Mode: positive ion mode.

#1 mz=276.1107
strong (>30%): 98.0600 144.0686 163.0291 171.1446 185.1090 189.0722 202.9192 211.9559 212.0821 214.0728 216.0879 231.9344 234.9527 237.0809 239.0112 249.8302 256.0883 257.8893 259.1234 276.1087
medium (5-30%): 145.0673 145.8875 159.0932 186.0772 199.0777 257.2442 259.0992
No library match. No formula scored well. Losses from the precursor: C2H4O2 to 216.0879, C5H8O4 to 144.0686. It comes off at 119 s.

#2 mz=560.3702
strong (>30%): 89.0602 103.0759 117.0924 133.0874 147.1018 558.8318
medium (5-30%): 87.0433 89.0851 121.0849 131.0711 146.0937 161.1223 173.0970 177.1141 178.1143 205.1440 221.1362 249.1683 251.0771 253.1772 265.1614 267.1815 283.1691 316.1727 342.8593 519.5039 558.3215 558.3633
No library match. No formula scored well. Low-mass fragments fit 121.0849 C5H13O3+, 89.0602 C4H9O2+, 87.0433 C4H7O2+. Commonly read as 89.0602 (polyethylene glycol unit), though other structures fit. It comes off at 262 s.

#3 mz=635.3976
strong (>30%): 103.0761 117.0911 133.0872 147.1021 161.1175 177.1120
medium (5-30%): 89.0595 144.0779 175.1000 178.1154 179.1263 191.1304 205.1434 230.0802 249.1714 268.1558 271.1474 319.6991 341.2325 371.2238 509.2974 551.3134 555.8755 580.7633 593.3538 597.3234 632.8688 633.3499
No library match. No formula scored well. Losses from the precursor: C3H6 to 593.3538. Low-mass fragments fit 89.0595 C4H9O2+. Commonly read as 89.0595 (polyethylene glycol unit), though other structures fit. It comes off at 274 s.

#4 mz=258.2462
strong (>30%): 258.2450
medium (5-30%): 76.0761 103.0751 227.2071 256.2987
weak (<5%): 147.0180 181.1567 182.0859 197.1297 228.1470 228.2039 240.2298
Tentative composition C15H32NO2+. This scan alone may not settle the call. It comes off at 342 s.

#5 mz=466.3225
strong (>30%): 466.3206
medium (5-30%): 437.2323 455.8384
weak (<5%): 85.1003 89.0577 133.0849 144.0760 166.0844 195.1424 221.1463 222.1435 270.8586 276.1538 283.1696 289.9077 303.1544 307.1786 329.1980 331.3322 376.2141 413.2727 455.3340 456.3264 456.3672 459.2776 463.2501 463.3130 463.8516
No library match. No formula scored well. Low-mass fragments fit 85.1003 C6H13+. It comes off at 502 s.

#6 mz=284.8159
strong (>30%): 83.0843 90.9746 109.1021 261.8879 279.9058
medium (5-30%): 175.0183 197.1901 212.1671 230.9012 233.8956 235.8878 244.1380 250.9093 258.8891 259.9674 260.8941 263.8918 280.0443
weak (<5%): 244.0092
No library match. No formula scored well. Low-mass fragments fit 83.0843 C6H11+. It comes off at 529 s.

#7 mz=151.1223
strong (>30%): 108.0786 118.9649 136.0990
Tentative composition C9H15N2+. It comes off at 555 s.

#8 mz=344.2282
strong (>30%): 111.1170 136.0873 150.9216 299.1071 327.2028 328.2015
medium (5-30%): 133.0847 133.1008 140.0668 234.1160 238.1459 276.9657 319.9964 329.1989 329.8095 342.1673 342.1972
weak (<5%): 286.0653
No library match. No formula scored well. Losses from the precursor: NH3 to 327.2028. Low-mass fragments fit 111.1170 C8H15+. It comes off at 579 s.

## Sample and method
Species: Homo sapiens
Instrument: maXis
Sample metadata: clinical group: healthy; method: C18 reverse phase, ESI positive, maXis; material: facial skin swab; extract: ethanol-water 1:1
Study: Shiseido skin samples
